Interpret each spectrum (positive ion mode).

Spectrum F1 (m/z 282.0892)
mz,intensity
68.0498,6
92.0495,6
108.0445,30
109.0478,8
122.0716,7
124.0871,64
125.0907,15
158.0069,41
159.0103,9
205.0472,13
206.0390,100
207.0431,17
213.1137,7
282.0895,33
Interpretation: Ion formula probably C15H17KNO2+. Another ion of the same compound would help confirm this. Retention time: 143 s.

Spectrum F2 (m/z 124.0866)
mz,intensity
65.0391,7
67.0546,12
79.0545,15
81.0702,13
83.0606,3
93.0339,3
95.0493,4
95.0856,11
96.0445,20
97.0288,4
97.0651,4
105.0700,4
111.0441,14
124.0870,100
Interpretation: Ion formula probably C6H10N3+. Retention time: 143 s.

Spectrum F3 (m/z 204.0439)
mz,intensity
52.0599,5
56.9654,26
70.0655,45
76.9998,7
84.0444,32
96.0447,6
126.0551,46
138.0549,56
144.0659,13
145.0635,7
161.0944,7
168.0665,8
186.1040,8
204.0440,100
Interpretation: Ion formula probably C14H6NO+. Possibly formed in the source. Retention time: 144 s.

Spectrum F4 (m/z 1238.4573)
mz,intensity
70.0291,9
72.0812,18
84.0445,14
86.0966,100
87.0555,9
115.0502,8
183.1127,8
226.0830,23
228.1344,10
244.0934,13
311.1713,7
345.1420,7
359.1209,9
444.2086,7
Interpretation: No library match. Formula: undetermined. Fragments with one fitting formula: 115.0502 C4H7N2O2+, 87.0555 C3H7N2O+, 86.0966 C5H12N+, 84.0445 C4H6NO+, 72.0812 C4H10N+, 70.0291 C3H4NO+. Commonly read as 86.0966 (leucine or isoleucine immonium), though other structures fit. Retention time: 145 s.

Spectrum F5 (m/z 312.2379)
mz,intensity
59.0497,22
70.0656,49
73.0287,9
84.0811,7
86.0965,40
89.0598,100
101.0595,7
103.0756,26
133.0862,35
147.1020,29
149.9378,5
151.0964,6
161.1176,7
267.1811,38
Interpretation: Ion formula probably C14H34NO6+. This scan alone may not settle the call. Retention time: 146 s.
Fragment ions: 59.0497 C3H7O+; 73.0287 C3H5O2+; 89.0598 C4H9O2+; 101.0595 C5H9O2+; 103.0756 C5H11O2+; 133.0862 C6H13O3+ loss of C8H21NO3; 147.1020 C7H15O3+ loss of C7H19NO3; 151.0964 C6H15O4+ loss of C8H19NO2; 161.1176 C8H17O3+ loss of C6H17NO3; 267.1811 C12H27O6+ loss of C2H7N

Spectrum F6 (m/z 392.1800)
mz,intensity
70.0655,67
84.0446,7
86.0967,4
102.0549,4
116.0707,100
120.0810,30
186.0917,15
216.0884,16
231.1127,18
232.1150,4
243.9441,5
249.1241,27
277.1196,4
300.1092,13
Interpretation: Likely Glu-Phe-Pro, NC(CCC(=O)O)C(=O)NC(Cc1ccccc1)C(=O)N1CCCC1C(=O)O or a close isomer (C19H25N3O6, [M+H]+). Retention time: 146 s.
Fragment ions: 70.0655 C4H8N+; 84.0446 C4H6NO+; 86.0967 C5H12N+; 116.0707 C5H10NO2+; 120.0810 C8H10N+; 186.0917 C12H12NO+; 231.1127 C13H15N2O2+ loss of C6H11NO4; 249.1241 C13H17N2O3+ loss of C6H9NO3
Structure candidates for C19H25N3O6 [M+H]+, most likely first: 74% Glu-Phe-Pro, NC(CCC(=O)O)C(=O)NC(Cc1ccccc1)C(=O)N1CCCC1C(=O)O; 26% none of these

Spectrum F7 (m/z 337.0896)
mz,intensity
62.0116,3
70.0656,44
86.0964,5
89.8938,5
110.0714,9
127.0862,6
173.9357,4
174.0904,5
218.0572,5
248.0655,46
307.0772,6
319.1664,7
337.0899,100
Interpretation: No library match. Formula: undetermined. Fragments with one fitting formula: 110.0714 C5H8N3+, 86.0964 C5H12N+, 70.0656 C4H8N+. Commonly read as 110.0714 (histidine immonium), 70.0656 (proline immonium), though other structures fit. Retention time: 146 s.

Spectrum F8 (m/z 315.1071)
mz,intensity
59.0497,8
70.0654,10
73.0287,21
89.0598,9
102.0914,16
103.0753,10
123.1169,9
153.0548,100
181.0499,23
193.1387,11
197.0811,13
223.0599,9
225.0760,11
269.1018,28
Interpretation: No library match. Formula: undetermined. Precursor loses CH2O2 to 269.1018, C6H10O5 to 153.0548. Fragments with one fitting formula: 153.0548 C8H9O3+, 123.1169 C9H15+, 103.0753 C5H11O2+, 102.0914 C5H12NO+, 89.0598 C4H9O2+, 73.0287 C3H5O2+, 70.0654 C4H8N+, 59.0497 C3H7O+. Retention time: 147 s.

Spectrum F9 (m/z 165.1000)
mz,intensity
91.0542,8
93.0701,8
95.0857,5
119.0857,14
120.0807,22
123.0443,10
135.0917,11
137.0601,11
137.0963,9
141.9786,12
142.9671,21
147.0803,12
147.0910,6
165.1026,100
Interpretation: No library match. Formula: undetermined. Fragments with one fitting formula: 95.0857 C7H11+. Retention time: 148 s.

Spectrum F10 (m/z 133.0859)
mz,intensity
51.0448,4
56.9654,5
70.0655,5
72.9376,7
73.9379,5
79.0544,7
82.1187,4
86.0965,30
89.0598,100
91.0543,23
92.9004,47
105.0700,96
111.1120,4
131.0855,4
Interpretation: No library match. Formula: undetermined. Fragments with one fitting formula: 89.0598 C4H9O2+, 70.0655 C4H8N+. Commonly read as 89.0598 (polyethylene glycol unit), though other structures fit. Retention time: 148 s.

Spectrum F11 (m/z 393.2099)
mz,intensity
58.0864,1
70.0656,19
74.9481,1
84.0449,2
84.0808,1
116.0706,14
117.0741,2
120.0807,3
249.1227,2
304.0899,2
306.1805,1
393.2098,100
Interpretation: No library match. Formula: undetermined. Fragments with one fitting formula: 120.0807 C8H10N+, 116.0706 C5H10NO2+, 84.0808 C5H10N+, 84.0449 C4H6NO+, 70.0656 C4H8N+. Commonly read as 70.0656 (proline immonium), though other structures fit. Retention time: 150 s.

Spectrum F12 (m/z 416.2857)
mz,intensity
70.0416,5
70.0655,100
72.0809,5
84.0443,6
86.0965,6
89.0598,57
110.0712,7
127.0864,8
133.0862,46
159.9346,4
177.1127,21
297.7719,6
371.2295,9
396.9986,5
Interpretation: Ion formula probably C18H42NO9+. This scan alone may not settle the call. Retention time: 150 s.
Fragment ions: 89.0598 C4H9O2+; 133.0862 C6H13O3+; 177.1127 C8H17O4+; 371.2295 C16H35O9+ loss of C2H7N

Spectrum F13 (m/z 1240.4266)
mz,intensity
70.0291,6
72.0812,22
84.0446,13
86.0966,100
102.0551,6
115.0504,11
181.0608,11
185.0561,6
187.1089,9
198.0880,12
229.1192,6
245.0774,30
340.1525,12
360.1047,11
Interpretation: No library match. Formula: undetermined. Fragments with one fitting formula: 115.0504 C4H7N2O2+, 102.0551 C4H8NO2+, 86.0966 C5H12N+, 84.0446 C4H6NO+, 72.0812 C4H10N+, 70.0291 C3H4NO+. Commonly read as 86.0966 (leucine or isoleucine immonium), though other structures fit. Retention time: 151 s.

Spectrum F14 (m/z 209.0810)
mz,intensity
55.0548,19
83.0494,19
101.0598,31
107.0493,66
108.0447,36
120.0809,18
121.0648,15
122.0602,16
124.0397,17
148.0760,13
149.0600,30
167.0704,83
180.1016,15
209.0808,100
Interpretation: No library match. Formula: undetermined. Precursor loses C2H2O to 167.0704, C2H4O2 to 149.0600. Fragments with one fitting formula: 121.0648 C8H9O+, 107.0493 C7H7O+, 101.0598 C5H9O2+, 83.0494 C5H7O+, 55.0548 C4H7+. Retention time: 154 s.

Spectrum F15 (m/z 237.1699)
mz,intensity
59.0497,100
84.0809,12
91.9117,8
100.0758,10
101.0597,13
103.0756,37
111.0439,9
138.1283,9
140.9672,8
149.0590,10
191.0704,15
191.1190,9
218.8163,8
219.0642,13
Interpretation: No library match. Formula: undetermined. Fragments with one fitting formula: 138.1283 C9H16N+, 103.0756 C5H11O2+, 100.0758 C5H10NO+, 84.0809 C5H10N+, 59.0497 C3H7O+. Retention time: 155 s.

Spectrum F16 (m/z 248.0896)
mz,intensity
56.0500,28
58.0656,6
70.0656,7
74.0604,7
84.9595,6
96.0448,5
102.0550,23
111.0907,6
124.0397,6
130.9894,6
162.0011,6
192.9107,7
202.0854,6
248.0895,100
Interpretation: Ion formula probably C11H15NNaO4+. Retention time: 155 s.
Fragment ions: 56.0500 C3H6N+ loss of C8H9NaO4; 58.0656 C3H8N+ loss of C8H7NaO4; 70.0656 C4H8N+ loss of C7H7NaO4; 74.0604 C3H8NO+ loss of C8H7NaO3; 96.0448 C5H6NO+ loss of C6H9NaO3; 102.0550 C4H8NO2+ loss of C7H7NaO2; 124.0397 C6H6NO2+ loss of C5H9NaO2; 248.0895 C11H15NNaO4+ precursor

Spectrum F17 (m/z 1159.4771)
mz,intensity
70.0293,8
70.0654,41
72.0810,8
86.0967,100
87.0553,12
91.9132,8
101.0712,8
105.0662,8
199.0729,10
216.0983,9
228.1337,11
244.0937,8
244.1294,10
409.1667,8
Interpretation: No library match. Formula: undetermined. Fragments with one fitting formula: 105.0662 C3H9N2O2+, 101.0712 C4H9N2O+, 87.0553 C3H7N2O+, 86.0967 C5H12N+, 72.0810 C4H10N+, 70.0654 C4H8N+, 70.0293 C3H4NO+. Commonly read as 86.0967 (leucine or isoleucine immonium), 70.0654 (proline immonium), though other structures fit. Retention time: 156 s.

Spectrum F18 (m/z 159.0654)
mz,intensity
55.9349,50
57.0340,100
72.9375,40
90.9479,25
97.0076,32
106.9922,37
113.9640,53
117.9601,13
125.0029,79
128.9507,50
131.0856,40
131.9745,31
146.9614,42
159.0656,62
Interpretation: Ion formula probably C7H11O4+. This scan alone may not settle the call. Much of the strong signal is not assigned to this ion. Retention time: 158 s.

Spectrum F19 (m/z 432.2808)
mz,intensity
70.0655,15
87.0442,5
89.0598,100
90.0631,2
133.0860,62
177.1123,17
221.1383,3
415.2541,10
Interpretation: Likely Nonaethylene glycol, OCCOCCOCCOCCOCCOCCOCCOCCOCCO (C18H38O10, [M+NH4]+). Retention time: 158 s.
Fragment ions: 87.0442 C4H7O2+; 89.0598 C4H9O2+ from *CCOCCO; 133.0860 C6H13O3+ from *CCOCCOCCO; 177.1123 C8H17O4+ from *CCOCCOCCOCCO; 415.2541 C18H39O10+ loss of NH3
Structure candidates for C18H38O10 [M+NH4]+, most likely first: 87% Nonaethylene glycol, OCCOCCOCCOCCOCCOCCOCCOCCOCCO; 13% none of these

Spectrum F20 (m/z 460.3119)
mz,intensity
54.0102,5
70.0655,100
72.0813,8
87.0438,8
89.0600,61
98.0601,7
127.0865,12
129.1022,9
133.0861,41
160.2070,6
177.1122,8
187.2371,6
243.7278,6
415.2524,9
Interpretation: Ion formula probably C20H46NO10+. Likely class: Organooxygen compounds. Retention time: 159 s.
Fragment ions: 87.0438 C4H7O2+; 89.0600 C4H9O2+; 133.0861 C6H13O3+; 177.1122 C8H17O4+; 415.2524 C18H39O10+ loss of C2H7N

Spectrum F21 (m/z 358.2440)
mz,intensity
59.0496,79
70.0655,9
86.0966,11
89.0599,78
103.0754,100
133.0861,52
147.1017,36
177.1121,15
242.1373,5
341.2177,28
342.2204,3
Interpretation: Likely COCCOCCOCCOCCOCCOCCOCCO (C15H32O8, [M+NH4]+). Likely class: Organooxygen compounds. Retention time: 160 s.
Fragment ions: 59.0496 C3H7O+; 89.0599 C4H9O2+; 103.0754 C5H11O2+ from *CCOCCOC; 133.0861 C6H13O3+; 147.1017 C7H15O3+ from *CCOCCOCCOC; 177.1121 C8H17O4+ loss of C7H19NO4; 341.2177 C15H33O8+ loss of NH3
Structure candidates for C15H32O8 [M+NH4]+, most likely first: 79% COCCOCCOCCOCCOCCOCCOCCO; 21% none of these

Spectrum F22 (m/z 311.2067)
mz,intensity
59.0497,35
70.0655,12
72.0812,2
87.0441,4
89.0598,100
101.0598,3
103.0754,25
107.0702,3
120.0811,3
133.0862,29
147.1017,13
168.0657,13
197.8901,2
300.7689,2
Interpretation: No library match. Formula: undetermined. Fragments with one fitting formula: 168.0657 C8H10NO3+, 147.1017 C7H15O3+, 133.0862 C6H13O3+, 103.0754 C5H11O2+, 89.0598 C4H9O2+, 70.0655 C4H8N+, 59.0497 C3H7O+. Commonly read as 133.0862 (polyethylene glycol unit), 89.0598 (polyethylene glycol unit), though other structures fit. Retention time: 161 s.

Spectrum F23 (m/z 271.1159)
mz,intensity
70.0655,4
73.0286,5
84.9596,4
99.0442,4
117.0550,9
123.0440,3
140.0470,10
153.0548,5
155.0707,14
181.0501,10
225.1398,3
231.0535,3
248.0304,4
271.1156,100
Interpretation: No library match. Formula: undetermined. Fragments with one fitting formula: 153.0548 C8H9O3+, 123.0440 C7H7O2+, 117.0550 C5H9O3+, 99.0442 C5H7O2+, 73.0286 C3H5O2+, 70.0655 C4H8N+. Commonly read as 70.0655 (proline immonium), though other structures fit. Retention time: 161 s.

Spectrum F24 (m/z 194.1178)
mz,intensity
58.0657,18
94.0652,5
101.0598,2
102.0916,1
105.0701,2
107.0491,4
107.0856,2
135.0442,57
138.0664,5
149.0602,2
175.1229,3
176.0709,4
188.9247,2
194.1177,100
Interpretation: Tentatively (4-carboxyphenyl)methyl-trimethylazanium, C[N+](C)(C)Cc1ccc(C(=O)O)cc1 (C11H16NO2, [M]+). Retention time: 162 s.
Fragment ions: 58.0657 C3H8N+ loss of C8H8O2; 94.0652 C6H8N+ loss of C5H8O2; 107.0491 C7H7O+ loss of C4H9NO; 135.0442 C8H7O2+ loss of C3H9N; 194.1177 C11H16NO2+ precursor
Structure candidates for C11H16NO2 [M]+, most likely first: 54% (4-carboxyphenyl)methyl-trimethylazanium, C[N+](C)(C)Cc1ccc(C(=O)O)cc1; 6% (3-carboxyphenyl)methyl-trimethylazanium, C[N+](C)(C)Cc1cccc(C(=O)O)c1; 40% none of these

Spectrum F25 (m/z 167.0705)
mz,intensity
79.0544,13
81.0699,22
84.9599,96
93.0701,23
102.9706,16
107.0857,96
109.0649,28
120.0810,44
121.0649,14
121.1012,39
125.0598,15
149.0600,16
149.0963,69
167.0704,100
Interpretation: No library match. Formula: undetermined. Precursor loses H2O to 149.0600, C2H2O to 125.0598, C2H2O3 to 93.0701, C3H2O3 to 81.0699. Fragments with one fitting formula: 125.0598 C7H9O2+, 121.0649 C8H9O+, 109.0649 C7H9O+, 107.0857 C8H11+, 93.0701 C7H9+, 81.0699 C6H9+, 79.0544 C6H7+. Retention time: 164 s.

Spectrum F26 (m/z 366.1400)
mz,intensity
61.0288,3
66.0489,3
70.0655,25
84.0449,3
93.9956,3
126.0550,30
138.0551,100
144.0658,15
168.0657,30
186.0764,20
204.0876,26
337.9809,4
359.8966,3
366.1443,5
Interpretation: Tentatively Gal.beta.1-4GlcNAc, CC(=O)NC1C(O)OC(CO)C(OC2OC(CO)C(O)C(O)C2O)C1O or a related isomer (C14H25NO11, [M+H-H2O]+). Likely class: Organooxygen compounds. Retention time: 164 s.
Fragment ions: 70.0655 C4H8N+; 126.0550 C6H8NO2+; 138.0551 C7H8NO2+; 144.0658 C6H10NO3+; 168.0657 C8H10NO3+ loss of C6H14O7; 186.0764 C8H12NO4+ loss of C6H12O6; 204.0876 C8H14NO5+ loss of C6H10O5
Structure candidates for C14H25NO11 [M+H-H2O]+, most likely first: 64% Gal.beta.1-4GlcNAc, CC(=O)NC1C(O)OC(CO)C(OC2OC(CO)C(O)C(O)C2O)C1O; 6% Glycan Lacto-N-biose, CC(=O)NC1C(O)OC(CO)C(O)C1OC1OC(CO)C(O)C(O)C1O; 30% none of these

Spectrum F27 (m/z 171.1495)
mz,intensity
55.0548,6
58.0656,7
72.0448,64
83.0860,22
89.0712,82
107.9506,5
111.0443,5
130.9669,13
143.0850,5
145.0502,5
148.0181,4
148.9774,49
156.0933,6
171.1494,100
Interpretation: Tentatively 3-Cyclohexyl-1,1-dimethylurea, CN(C)C(=O)NC1CCCCC1 or a related isomer (C9H18N2O, [M+H]+). Retention time: 164 s.
Fragment ions: 55.0548 C4H7+ loss of C5H12N2O; 58.0656 C3H8N+ loss of C6H11NO; 72.0448 C3H6NO+ loss of C6H13N; 83.0860 C6H11+ loss of C3H8N2O; 89.0712 C3H9N2O+ loss of C6H10; 171.1494 C9H19N2O+ precursor
Structure candidates for C9H18N2O [M+H]+, most likely first: 29% 3-Cyclohexyl-1,1-dimethylurea, CN(C)C(=O)NC1CCCCC1; 71% none of these

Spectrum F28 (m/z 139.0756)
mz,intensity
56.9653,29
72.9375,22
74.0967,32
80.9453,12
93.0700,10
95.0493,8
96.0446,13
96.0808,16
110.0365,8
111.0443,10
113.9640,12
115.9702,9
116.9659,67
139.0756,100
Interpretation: Ion formula probably C8H11O2+. This scan alone may not settle the call. Much of the strong signal is not assigned to this ion. Retention time: 165 s.

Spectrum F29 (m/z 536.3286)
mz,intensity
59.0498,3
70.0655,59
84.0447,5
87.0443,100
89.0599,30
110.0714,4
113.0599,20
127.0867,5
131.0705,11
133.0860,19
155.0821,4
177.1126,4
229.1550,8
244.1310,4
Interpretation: Ion formula probably C22H50NO13+. Retention time: 165 s.
Fragment ions: 87.0443 C4H7O2+; 89.0599 C4H9O2+; 113.0599 C6H9O2+; 131.0705 C6H11O3+; 133.0860 C6H13O3+; 177.1126 C8H17O4+

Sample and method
Organism: Homo sapiens
Instrument: Q Exactive
Preparation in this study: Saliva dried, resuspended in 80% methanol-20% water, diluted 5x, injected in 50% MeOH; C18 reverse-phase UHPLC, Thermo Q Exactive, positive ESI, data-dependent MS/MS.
Time: 16:00 h
Material: saliva
Extract: 80% methanol
Study: SEED - Saliva Dataset
